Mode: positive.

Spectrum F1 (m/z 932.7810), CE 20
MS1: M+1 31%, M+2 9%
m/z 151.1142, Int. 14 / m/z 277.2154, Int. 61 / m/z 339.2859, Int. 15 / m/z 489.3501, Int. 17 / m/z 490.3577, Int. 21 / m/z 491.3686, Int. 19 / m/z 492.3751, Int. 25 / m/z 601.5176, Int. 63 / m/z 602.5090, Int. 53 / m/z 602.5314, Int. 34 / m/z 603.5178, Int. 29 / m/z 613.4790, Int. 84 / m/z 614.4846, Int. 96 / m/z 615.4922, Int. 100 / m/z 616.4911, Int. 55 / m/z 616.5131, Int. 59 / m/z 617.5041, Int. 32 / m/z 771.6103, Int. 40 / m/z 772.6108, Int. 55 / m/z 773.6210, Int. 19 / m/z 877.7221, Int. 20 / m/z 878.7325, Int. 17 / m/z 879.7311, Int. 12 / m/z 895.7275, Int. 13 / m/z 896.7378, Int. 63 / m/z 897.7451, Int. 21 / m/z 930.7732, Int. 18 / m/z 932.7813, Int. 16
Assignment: Composition C57H106NO8+; not identified further. A better scan would help confirm this. Retention time: 6.2 min.

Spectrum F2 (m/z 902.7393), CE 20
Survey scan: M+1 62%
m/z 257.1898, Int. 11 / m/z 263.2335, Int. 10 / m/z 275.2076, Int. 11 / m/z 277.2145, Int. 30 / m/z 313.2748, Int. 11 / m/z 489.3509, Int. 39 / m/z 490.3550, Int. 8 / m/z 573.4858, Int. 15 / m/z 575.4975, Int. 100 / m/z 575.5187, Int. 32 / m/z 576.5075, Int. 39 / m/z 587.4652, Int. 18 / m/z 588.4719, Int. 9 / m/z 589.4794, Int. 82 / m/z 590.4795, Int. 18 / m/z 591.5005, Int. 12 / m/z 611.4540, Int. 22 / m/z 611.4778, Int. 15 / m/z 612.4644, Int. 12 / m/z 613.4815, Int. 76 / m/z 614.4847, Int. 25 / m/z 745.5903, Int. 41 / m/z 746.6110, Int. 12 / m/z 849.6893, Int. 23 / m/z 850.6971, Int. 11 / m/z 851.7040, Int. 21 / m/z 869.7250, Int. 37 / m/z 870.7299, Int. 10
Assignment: Composition C55H100NO8+; not identified further. Likely class: Glycerolipids. A better scan would help confirm this. Estimated probability 0.96. Retention time: 6.1 min.
Peak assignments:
257.1898 = C18H25O+
277.2145 = C18H29O2+
313.2748 = C19H37O3+
489.3509 = C37H45+
573.4858 = C37H65O4+
587.4652 = C37H63O5+
589.4794 = C37H65O5+
590.4795 = C36H64NO5+
591.5005 = C37H67O5+
611.4540 = C35H63O8+
611.4778 = C35H65NO7+•
613.4815 = C39H65O5+
850.6971 = C54H92NO6+ (loss of CH8O2)
851.7040 = C54H93NO6+•

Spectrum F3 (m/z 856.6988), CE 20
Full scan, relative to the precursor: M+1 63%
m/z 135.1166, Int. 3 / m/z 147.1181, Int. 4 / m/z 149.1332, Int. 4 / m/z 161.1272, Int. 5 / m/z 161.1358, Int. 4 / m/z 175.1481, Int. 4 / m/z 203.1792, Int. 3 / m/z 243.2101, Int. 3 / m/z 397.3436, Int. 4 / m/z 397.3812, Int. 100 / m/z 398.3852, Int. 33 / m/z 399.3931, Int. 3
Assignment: [M+NH4]+ of C53H90O7; a weak lead is CCCCCCC=CCC=CCCCCCCCC(=O)OCC1OC(OC2CCC3(C)C(=CCC4C3CCC3(C)C(C(C)CCC(C)C(C)C)CCC43)C2)C(O)C(O)C1O or something close to it. Likely class: Steroids and steroid derivatives. A better scan would help confirm this. Estimated probability 0.51. Retention time: 6.2 min.
Structure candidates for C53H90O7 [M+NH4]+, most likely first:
CCCCCC=CCC=CCCCCCCCC(=O)OCC1OC(OC2CCC3(C)C(=CCC4C3CCC3(C)C(C(C)CCC(CC)C(C)C)CCC43)C2)C(O)C(O)C1O (0.30)
CCCCCCCCCC=CCCCCCCCC(=O)OCC1OC(OC2CCC3(C)C(=CCC4C3CCC3(C)C(C(C)C=CC(C)C(C)C)CCC43)C2)C(O)C(O)C1O (0.06)
CCCCCCC=CCC=CCCCCCCCC(=O)OCC1OC(OC2CCC3(C)C(=CCC4C3CCC3(C)C(C(C)CCC(C)C(C)C)CCC43)C2)C(O)C(O)C1O (0.05)
Isofucosterol 3-O-[6-O-(9-Octadecenoyl)-b-glucopyranoside], CC=C(CCC(C)C1CCC2C3CC=C4CC(OC5OC(COC(=O)CCCCCCCC=CCCCCCCCC)C(O)C(O)C5O)CCC4(C)C3CCC12C)C(C)C (0.04)
CCCCCCC=CCC=CCCCCCCC(=O)OCC1OC(OC2CCC3(C)C(=CCC4C3CCC3(C)C(C(C)CCC(CC)C(C)C)CCC43)C2)C(O)C(O)C1O (0.03)
none of these (0.52)
Peak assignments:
149.1332 = C11H17+
397.3812 = C29H49+

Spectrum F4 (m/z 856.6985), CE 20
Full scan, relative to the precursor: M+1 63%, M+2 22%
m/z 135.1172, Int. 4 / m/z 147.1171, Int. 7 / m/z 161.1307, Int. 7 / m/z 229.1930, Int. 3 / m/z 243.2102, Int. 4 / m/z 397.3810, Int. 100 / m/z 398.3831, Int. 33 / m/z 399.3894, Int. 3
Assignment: [M+NH4]+ of C53H90O7; a weak lead is CCCCCCC=CCC=CCCCCCCCC(=O)OCC1OC(OC2CCC3(C)C(=CCC4C3CCC3(C)C(C(C)CCC(C)C(C)C)CCC43)C2)C(O)C(O)C1O or something close to it. Likely class: Steroids and steroid derivatives. A better scan would help confirm this. Estimated probability 0.51. Retention time: 6.2 min.
Structure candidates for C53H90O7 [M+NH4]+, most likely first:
CCCCCC=CCC=CCCCCCCCC(=O)OCC1OC(OC2CCC3(C)C(=CCC4C3CCC3(C)C(C(C)CCC(CC)C(C)C)CCC43)C2)C(O)C(O)C1O (0.30)
CCCCCCCCCC=CCCCCCCCC(=O)OCC1OC(OC2CCC3(C)C(=CCC4C3CCC3(C)C(C(C)C=CC(C)C(C)C)CCC43)C2)C(O)C(O)C1O (0.06)
CCCCCCC=CCC=CCCCCCCCC(=O)OCC1OC(OC2CCC3(C)C(=CCC4C3CCC3(C)C(C(C)CCC(C)C(C)C)CCC43)C2)C(O)C(O)C1O (0.05)
Isofucosterol 3-O-[6-O-(9-Octadecenoyl)-b-glucopyranoside], CC=C(CCC(C)C1CCC2C3CC=C4CC(OC5OC(COC(=O)CCCCCCCC=CCCCCCCCC)C(O)C(O)C5O)CCC4(C)C3CCC12C)C(C)C (0.04)
CCCCCCC=CCC=CCCCCCCC(=O)OCC1OC(OC2CCC3(C)C(=CCC4C3CCC3(C)C(C(C)CCC(CC)C(C)C)CCC43)C2)C(O)C(O)C1O (0.03)
none of these (0.52)
Peak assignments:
135.1172 = C10H15+
147.1171 = C11H15+
397.3810 = C29H49+

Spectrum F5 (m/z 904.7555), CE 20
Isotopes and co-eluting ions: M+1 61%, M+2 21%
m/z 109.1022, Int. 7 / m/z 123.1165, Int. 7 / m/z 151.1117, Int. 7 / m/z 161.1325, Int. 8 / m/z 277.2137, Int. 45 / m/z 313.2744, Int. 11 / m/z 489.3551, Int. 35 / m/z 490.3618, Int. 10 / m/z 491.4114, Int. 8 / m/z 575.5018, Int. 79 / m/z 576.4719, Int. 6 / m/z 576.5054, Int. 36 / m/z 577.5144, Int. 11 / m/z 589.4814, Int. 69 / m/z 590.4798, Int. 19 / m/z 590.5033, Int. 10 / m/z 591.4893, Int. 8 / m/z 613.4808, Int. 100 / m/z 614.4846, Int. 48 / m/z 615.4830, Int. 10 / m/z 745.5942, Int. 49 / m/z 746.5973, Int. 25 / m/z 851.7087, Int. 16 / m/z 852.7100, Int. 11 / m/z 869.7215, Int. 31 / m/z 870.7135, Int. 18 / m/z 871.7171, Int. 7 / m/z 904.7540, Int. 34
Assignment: Composition C55H102NO8+; not identified further. Likely class: Glycerolipids. Estimated probability 0.99. Retention time: 6.2 min.
Peak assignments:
123.1165 = C9H15+
151.1117 = C10H15O+
161.1325 = C12H17+
313.2744 = C19H37O3+
489.3551 = C30H49O5+
490.3618 = C37H46+•
491.4114 = C31H55O4+
575.5018 = C37H67O4+
589.4814 = C37H65O5+
590.4798 = C36H64NO5+
745.5942 = C46H81O7+ (loss of C9H21NO)
746.5973 = C45H80NO7+ (loss of C10H22O)
851.7087 = C55H95O6+ (loss of 2 H2O + NH3)
852.7100 = C54H94NO6+ (loss of CH8O2)
869.7215 = C55H97O7+ (loss of H2O + NH3)
870.7135 = C54H96NO7+ (loss of CH6O)
904.7540 = C55H102NO8+ precursor

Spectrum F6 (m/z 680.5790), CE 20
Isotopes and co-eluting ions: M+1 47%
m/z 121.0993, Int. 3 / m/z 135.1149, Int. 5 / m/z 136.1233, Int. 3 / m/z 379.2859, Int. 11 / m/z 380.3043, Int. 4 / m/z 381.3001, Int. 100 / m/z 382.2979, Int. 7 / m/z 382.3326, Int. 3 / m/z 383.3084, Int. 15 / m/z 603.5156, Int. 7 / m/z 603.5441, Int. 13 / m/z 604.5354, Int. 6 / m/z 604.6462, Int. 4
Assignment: Ion formula probably C41H78NO6+. Retention time: 6.1 min.
Peak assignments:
379.2859 = C23H39O4+
381.3001 = C23H41O4+

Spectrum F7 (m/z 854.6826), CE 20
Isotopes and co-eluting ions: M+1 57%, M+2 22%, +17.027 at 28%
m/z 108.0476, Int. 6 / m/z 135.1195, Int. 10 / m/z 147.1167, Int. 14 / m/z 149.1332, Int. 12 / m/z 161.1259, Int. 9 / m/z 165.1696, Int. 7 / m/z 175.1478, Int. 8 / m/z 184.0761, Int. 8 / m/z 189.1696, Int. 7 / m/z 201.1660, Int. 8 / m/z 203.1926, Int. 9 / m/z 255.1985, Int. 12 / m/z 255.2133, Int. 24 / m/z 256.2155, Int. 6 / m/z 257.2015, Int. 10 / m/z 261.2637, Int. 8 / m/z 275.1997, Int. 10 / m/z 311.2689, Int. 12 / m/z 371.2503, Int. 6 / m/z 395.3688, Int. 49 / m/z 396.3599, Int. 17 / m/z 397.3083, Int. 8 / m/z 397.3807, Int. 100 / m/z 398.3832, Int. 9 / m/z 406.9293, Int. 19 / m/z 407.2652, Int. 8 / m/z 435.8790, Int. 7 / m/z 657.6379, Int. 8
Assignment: Likely formula C53H88O7 ([M+NH4]+, ion C53H92NO7+). Likely class: Steroids and steroid derivatives. Estimated probability 0.89. Retention time: 6.1 min.
Structure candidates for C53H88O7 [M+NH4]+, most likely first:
CCC=CCC=CCC=CCCCCCCCC(=O)OCC1OC(OC2CCC3(C)C(=CCC4C3CCC3(C)C(C(C)CCC(CC)C(C)C)CCC43)C2)C(O)C(O)C1O (0.08)
CC=C(CCC(C)C1CCC2C3CC=C4CC(OC5OC(COC(=O)CCCCCCCC=CCC=CCCCCC)C(O)C(O)C5O)CCC4(C)C3CCC12C)C(C)C (0.04)
none of these (0.88)
Peak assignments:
147.1167 = C11H15+
149.1332 = C11H17+
175.1478 = C13H19+
184.0761 = C12H10NO+
255.1985 = C18H25N+•
275.1997 = C18H27O2+
395.3688 = C29H47+
397.3083 = C27H41O2+
397.3807 = C29H49+
657.6379 = C41H85O5+ (loss of C12H7NO2)

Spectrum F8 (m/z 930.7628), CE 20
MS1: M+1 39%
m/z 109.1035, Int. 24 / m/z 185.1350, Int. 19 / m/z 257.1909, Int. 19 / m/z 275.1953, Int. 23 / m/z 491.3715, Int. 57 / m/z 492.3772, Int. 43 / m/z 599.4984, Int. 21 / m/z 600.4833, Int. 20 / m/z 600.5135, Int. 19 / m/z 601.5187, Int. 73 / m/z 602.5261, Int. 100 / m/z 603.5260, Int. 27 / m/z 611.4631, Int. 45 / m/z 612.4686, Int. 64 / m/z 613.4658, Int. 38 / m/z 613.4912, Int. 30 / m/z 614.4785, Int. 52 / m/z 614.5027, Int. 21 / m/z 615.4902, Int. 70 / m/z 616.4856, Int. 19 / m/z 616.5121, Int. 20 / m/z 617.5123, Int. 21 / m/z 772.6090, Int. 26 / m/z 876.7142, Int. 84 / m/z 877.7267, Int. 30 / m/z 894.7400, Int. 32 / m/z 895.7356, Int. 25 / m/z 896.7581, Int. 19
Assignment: Composition C57H102NO8+; not identified further. Likely class: Glycerolipids. The selected precursor is its M+2 isotope peak. Estimated probability 0.95. Retention time: 6.1 min.

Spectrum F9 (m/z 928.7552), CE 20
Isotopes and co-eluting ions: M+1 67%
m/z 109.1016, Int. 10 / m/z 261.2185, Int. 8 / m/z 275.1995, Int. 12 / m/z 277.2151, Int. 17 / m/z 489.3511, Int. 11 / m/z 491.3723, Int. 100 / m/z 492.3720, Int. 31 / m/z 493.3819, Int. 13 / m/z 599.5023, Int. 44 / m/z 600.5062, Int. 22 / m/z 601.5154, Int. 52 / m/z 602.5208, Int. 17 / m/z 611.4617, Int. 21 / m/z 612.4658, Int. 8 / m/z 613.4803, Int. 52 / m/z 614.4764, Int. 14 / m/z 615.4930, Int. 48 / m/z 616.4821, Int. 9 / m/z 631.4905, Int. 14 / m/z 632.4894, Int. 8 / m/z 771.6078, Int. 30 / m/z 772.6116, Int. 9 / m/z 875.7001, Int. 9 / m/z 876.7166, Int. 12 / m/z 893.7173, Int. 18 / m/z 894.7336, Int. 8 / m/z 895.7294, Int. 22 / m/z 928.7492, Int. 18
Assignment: Composition C57H102NO8+; not identified further. Likely class: Glycerolipids. A better scan would help confirm this. Estimated probability 0.95. Retention time: 6.2 min.
Peak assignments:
109.1016 = C8H13+
275.1995 = C18H27O2+
277.2151 = C18H29O2+
489.3511 = C37H45+
491.3723 = C30H51O5+
492.3720 = C37H48+•
493.3819 = C37H49+
599.5023 = C39H67O4+
601.5154 = C39H69O4+
613.4803 = C39H65O5+
614.4764 = C38H64NO5+
616.4821 = C34H66NO8+
631.4905 = C39H67O6+
632.4894 = C38H66NO6+
876.7166 = C57H96O6+•
893.7173 = C57H97O7+ (loss of H2O + NH3)
895.7294 = C56H97NO7+•
928.7492 = C57H102NO8+ precursor

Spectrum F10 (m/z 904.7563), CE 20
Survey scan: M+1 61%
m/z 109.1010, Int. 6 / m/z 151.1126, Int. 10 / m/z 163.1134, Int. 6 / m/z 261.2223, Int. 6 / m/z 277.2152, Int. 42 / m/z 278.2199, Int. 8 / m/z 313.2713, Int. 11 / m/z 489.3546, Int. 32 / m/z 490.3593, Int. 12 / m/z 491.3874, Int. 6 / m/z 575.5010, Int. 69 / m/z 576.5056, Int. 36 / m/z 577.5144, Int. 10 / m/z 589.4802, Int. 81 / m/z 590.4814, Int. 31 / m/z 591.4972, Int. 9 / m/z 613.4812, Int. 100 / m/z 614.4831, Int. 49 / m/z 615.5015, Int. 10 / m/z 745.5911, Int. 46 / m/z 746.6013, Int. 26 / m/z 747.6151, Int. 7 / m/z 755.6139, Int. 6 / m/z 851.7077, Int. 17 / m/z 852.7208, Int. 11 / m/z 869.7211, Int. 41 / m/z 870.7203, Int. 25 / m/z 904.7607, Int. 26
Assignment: Composition C55H102NO8+; not identified further. Likely class: Glycerolipids. Estimated probability 0.99. Retention time: 6.1 min.
Peak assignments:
109.1010 = C8H13+
151.1126 = C10H15O+
261.2223 = C18H29O+
277.2152 = C18H29O2+
491.3874 = C34H51O2+
575.5010 = C37H67O4+
589.4802 = C37H65O5+
591.4972 = C37H67O5+
615.5015 = C39H67O5+
746.6013 = C46H82O7+•
747.6151 = C46H83O7+ (loss of C9H19NO)
851.7077 = C55H95O6+ (loss of 2 H2O + NH3)
852.7208 = C55H96O6+•
869.7211 = C55H97O7+ (loss of H2O + NH3)
870.7203 = C54H96NO7+ (loss of CH6O)
904.7607 = C55H102NO8+ precursor

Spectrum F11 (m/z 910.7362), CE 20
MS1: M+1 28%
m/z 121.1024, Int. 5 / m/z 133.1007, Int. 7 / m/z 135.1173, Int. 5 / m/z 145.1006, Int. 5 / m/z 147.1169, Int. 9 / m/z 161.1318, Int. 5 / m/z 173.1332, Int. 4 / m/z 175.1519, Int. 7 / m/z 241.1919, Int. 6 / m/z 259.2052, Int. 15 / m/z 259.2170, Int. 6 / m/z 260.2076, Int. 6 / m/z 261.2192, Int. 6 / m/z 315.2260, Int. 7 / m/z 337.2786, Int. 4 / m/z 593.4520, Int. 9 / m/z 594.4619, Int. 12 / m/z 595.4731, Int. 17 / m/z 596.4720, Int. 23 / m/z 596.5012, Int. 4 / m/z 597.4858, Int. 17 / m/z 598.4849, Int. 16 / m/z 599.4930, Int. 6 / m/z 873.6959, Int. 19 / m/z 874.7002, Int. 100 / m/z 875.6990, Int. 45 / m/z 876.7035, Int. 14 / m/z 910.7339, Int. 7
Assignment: Ion formula probably C57H98NO7+. Likely class: Glycerolipids. The selected precursor is its M+2 isotope peak. Estimated probability 0.89. Retention time: 6.1 min.

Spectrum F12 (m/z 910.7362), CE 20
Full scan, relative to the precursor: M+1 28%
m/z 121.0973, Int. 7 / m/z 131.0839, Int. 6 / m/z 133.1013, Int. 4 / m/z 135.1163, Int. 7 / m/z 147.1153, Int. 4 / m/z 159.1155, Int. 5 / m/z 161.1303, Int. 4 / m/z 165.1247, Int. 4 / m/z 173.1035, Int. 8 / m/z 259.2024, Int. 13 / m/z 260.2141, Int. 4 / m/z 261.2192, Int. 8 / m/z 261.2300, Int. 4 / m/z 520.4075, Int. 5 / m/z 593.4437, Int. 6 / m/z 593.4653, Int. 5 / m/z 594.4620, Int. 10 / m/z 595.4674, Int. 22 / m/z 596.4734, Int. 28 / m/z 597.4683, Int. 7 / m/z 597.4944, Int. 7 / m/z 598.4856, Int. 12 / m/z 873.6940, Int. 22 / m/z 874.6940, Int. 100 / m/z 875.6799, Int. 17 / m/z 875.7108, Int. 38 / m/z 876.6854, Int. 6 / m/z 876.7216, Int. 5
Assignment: Composition C57H98NO7+; not identified further. Likely class: Glycerolipids. The selected precursor is its M+2 isotope peak. Estimated probability 0.92. Retention time: 6.1 min.

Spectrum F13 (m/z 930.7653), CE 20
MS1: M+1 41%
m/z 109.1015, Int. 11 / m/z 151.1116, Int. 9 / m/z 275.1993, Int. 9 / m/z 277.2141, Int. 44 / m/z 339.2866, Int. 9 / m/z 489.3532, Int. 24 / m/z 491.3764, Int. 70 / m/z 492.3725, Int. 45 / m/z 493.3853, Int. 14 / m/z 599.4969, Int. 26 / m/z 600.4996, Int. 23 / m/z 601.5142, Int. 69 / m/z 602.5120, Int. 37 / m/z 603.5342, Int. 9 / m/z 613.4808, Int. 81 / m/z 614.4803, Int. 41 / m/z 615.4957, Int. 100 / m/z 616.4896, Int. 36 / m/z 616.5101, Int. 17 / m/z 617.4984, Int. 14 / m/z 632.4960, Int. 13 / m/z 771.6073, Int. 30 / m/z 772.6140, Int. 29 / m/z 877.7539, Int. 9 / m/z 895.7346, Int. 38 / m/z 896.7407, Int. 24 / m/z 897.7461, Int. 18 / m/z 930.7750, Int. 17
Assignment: Composition C57H102NO8+; not identified further. Likely class: Glycerolipids. The selected precursor is its M+2 isotope peak. Estimated probability 0.94. Retention time: 6.2 min.

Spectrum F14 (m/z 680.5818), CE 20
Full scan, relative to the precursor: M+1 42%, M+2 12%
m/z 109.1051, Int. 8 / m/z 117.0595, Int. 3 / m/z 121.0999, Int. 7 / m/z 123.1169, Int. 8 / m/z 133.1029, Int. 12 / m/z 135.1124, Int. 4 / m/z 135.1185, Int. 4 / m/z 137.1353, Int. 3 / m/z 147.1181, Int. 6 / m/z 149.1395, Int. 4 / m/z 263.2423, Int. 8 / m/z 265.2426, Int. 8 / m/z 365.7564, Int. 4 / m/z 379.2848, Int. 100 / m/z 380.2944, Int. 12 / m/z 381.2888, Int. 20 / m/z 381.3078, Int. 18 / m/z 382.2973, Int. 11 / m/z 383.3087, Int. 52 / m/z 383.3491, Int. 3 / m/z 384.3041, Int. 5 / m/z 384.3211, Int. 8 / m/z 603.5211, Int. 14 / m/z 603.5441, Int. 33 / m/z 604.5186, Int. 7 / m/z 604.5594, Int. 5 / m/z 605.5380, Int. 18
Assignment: Ion formula probably C41H78NO6+. Estimated probability 0.61. Retention time: 6.2 min.
Peak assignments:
123.1169 = C9H15+
379.2848 = C23H39O4+
380.2944 = C23H40O4+•
382.2973 = C22H40NO4+
603.5211 = C38H69NO4+•
605.5380 = C38H71NO4+•

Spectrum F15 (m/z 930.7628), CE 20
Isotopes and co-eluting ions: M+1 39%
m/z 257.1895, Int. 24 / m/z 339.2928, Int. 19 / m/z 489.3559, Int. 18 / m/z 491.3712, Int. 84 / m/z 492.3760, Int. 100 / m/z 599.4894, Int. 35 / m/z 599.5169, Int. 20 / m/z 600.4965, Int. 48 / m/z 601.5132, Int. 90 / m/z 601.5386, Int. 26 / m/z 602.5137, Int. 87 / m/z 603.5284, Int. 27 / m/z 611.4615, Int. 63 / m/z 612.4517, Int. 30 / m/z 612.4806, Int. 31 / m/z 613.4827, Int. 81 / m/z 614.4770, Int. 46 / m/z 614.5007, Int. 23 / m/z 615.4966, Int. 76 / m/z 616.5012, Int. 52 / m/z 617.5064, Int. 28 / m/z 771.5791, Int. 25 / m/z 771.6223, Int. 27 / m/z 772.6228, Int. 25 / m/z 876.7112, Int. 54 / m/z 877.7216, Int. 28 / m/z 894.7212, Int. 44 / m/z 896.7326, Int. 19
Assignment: Composition C57H102NO8+; not identified further. Likely class: Glycerolipids. The selected precursor is its M+2 isotope peak. Estimated probability 0.95. Retention time: 6.1 min.

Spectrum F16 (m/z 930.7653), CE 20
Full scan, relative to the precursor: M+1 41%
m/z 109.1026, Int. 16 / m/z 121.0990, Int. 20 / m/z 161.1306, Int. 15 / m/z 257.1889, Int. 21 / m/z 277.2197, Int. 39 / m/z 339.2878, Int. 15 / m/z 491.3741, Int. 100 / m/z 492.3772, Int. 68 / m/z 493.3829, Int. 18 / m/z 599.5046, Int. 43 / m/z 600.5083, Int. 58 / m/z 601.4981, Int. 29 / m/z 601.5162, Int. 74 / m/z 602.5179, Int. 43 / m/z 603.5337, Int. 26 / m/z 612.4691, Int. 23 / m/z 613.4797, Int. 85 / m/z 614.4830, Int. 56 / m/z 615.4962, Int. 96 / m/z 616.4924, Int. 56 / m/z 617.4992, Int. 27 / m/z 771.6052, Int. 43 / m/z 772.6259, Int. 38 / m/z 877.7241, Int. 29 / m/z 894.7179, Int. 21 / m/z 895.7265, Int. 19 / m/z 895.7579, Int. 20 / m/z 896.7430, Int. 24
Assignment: Composition C57H102NO8+; not identified further. Likely class: Glycerolipids. The selected precursor is its M+2 isotope peak. Estimated probability 0.93. Retention time: 6.2 min.

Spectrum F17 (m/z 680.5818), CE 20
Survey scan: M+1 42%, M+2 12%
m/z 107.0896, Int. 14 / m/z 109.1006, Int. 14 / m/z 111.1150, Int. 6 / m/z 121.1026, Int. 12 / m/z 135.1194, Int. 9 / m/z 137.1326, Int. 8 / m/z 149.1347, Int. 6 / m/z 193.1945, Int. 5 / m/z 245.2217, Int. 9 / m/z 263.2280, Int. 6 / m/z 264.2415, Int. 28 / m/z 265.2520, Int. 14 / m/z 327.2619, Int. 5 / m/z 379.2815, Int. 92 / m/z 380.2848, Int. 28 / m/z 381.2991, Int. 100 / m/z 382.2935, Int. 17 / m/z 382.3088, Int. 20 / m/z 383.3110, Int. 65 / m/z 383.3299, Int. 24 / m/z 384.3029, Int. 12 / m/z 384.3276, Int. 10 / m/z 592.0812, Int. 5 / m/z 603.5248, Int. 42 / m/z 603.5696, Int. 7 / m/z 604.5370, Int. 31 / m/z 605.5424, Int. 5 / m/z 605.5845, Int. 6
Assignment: Ion formula probably C41H78NO6+. A better scan would help confirm this. Retention time: 6.2 min.

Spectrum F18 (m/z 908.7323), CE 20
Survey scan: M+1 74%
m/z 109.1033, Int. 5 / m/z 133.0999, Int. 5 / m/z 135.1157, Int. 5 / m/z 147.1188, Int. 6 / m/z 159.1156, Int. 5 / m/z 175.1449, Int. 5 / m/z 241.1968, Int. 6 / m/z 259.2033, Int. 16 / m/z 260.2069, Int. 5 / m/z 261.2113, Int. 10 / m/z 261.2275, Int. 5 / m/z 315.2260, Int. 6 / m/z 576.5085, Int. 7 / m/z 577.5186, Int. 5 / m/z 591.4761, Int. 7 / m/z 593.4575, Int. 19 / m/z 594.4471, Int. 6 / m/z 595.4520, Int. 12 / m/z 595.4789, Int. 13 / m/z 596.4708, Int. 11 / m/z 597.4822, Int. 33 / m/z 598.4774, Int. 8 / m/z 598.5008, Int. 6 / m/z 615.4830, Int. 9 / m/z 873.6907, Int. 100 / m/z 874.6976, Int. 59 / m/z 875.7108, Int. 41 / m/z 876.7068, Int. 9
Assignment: Composition C57H98NO7+; not identified further. Retention time: 6.2 min.

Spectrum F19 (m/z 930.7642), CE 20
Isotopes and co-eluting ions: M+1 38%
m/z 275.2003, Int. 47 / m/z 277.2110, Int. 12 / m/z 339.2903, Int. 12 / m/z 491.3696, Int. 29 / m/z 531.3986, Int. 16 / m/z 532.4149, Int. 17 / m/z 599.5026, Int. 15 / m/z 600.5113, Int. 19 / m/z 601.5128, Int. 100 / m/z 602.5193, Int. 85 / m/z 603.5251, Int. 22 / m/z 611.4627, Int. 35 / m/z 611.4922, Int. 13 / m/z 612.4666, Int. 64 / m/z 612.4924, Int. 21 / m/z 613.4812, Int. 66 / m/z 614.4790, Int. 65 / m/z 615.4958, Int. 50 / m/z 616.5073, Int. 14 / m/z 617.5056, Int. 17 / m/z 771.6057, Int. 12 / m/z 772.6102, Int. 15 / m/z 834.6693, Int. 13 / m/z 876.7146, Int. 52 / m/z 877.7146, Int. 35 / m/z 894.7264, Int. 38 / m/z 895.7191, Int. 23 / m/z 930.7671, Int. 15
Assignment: Composition C57H102NO8+; not identified further. Likely class: Glycerolipids. The selected precursor is its M+2 isotope peak. Estimated probability 0.95. Retention time: 6.1 min.

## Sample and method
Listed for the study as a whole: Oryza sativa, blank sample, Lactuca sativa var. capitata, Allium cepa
Mass spectrometer: Waters Xevo G2 Q-Tof
Sample metadata: cultivar: TK780; biomaterial provider: National BioResource Project; organism: Glycine max
Study: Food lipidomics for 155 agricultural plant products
